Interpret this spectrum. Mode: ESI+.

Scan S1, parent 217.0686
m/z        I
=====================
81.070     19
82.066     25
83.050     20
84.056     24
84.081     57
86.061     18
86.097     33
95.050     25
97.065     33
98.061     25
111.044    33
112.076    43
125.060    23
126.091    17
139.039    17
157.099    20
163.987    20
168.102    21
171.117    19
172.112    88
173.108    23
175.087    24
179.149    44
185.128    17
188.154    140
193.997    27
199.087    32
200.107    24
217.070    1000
Low-mass fragments fit 112.076 C6H10NO+, 98.061 C5H8NO+, 82.066 C5H8N+. Retention time: 0.6 min.

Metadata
Source given for the study: environmental samples
Instrument: Q Exactive
Preparation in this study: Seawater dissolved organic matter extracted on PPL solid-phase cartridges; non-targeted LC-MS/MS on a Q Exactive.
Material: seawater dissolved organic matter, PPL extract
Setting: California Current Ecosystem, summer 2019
Extract: PPL solid-phase extraction
Data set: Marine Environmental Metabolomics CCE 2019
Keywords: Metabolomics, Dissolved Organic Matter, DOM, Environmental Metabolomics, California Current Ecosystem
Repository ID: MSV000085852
